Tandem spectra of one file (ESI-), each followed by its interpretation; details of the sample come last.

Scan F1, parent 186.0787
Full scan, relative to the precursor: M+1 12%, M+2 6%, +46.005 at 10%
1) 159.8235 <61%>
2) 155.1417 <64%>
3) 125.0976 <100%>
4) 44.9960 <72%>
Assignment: The ion is C9H8N5-. A better scan would help confirm this. Much of the strong signal is not assigned to this ion. Eluted at 31 s. Energy setting: 77.

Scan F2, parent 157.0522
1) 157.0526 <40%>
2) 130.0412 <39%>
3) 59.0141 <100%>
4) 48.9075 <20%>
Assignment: The ion is C8H5N4-. A better scan would help confirm this. The spectrum may be mixed. Eluted at 32 s. Energy setting: 77.

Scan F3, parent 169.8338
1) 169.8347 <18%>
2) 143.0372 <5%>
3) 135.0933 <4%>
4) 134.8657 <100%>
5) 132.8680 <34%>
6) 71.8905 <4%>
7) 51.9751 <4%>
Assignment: Likely inorganic or metal-containing ion. A better scan would help confirm this. Eluted at 32 s. Energy setting: 77.

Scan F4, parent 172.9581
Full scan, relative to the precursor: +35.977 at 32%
1) 172.9589 <4%> "precursor"
2) 154.9476 <100%> "C2H3O4S2-"
3) 136.9362 <5%>
4) 76.9702 <22%> "CHO2S-"
5) 54.0639 <4%>
Assignment: Tentative composition C2H5O5S2-. A better scan would help confirm this. Eluted at 33 s. Energy setting: 77.

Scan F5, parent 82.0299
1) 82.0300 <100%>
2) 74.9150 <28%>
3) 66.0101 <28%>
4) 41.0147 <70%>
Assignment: The ion is C4H4NO-. May be an in-source fragment. The spectrum may be mixed. Eluted at 33 s. Energy setting: 77.

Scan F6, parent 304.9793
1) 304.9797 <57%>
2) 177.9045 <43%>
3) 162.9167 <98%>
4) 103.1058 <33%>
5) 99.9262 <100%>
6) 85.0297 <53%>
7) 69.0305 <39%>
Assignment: Likely inorganic or metal-containing ion. Eluted at 33 s. Energy setting: 77.

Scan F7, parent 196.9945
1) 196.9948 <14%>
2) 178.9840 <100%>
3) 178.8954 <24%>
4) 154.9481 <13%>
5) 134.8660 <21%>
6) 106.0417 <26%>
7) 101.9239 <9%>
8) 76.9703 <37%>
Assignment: Likely inorganic or metal-containing ion. The spectrum may be mixed. Eluted at 33 s. Energy setting: 77.

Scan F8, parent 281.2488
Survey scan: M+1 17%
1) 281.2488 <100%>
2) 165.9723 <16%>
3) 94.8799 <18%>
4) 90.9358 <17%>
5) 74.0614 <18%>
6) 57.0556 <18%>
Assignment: The ion is C18H33O2-. Eluted at 33 s. Energy setting: 77.

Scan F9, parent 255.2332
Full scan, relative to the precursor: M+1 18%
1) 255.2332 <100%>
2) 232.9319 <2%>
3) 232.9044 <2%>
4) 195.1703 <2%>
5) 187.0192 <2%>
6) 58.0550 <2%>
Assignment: Tentative composition C16H31O2-. Eluted at 34 s. Energy setting: 77.

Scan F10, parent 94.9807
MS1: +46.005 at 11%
1) 94.9807 <41%> "precursor"
2) 76.9702 <100%> "CHO2S-"
3) 59.9675 <5%>
Assignment: Likely formula CH4O3S ([M-H]-, ion CH3O3S-). A better scan would help confirm this. Eluted at 34 s. Energy setting: 77.
Chance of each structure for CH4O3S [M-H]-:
- Methanesulfonic acid, CS(=O)(=O)O: 0.29
- C=S(=O)(O)O: 0.05
- hydroxymethanesulfinic acid, O=S(O)CO: 0.03
- something else: 0.63

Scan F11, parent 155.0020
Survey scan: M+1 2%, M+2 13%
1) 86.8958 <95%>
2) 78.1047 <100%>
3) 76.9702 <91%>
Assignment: Tentative composition C3H7O5S-. Eluted at 34 s. Energy setting: 77.

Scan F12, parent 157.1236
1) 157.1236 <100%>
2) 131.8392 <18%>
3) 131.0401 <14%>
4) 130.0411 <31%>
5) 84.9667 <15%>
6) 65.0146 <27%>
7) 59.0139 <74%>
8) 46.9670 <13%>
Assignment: Likely formula C9H18O2 ([M-H]-, ion C9H17O2-). The spectrum may be mixed. Eluted at 34 s. Energy setting: 77.

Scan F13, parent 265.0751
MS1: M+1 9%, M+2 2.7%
1) 144.1571 <6%>
2) 96.9604 <29%> "HO4S-"
3) 79.9575 <8%>
4) 59.0139 <100%> "C2H3O2-"
Assignment: Tentative composition C10H17O6S-. A better scan would help confirm this. Eluted at 35 s. Energy setting: 77.

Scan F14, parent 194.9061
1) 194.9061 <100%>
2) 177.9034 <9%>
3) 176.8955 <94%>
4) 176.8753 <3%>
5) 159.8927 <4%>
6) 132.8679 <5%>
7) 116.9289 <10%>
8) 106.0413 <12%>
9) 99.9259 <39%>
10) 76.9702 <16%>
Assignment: Likely inorganic or metal-containing ion. Eluted at 35 s. Energy setting: 77.

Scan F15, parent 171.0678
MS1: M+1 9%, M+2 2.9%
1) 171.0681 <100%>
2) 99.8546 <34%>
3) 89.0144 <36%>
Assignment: Likely formula C9H8N4 ([M-H]-, ion C9H7N4-). A better scan would help confirm this. Eluted at 36 s. Energy setting: 77.
Chance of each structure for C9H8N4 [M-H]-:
- 2-(2-phenylhydrazinyl)propanedinitrile, N#CC(C#N)NNc1ccccc1: 0.18
- CC(CC(C#N)C#N)C(C#N)C#N (in silico): 0.06
- 2-ethylpropane-1,1,3,3-tetracarbonitrile, CCC(C(C#N)C#N)C(C#N)C#N: 0.05
- something else: 0.71

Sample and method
Species: Escherichia coli
Acquired on: Thermo Orbitrap Exploris 240
Treatment: untreated growth control
Strain: clinical isolate
Material: bacterial cell pellet
Time: 4 h
Title: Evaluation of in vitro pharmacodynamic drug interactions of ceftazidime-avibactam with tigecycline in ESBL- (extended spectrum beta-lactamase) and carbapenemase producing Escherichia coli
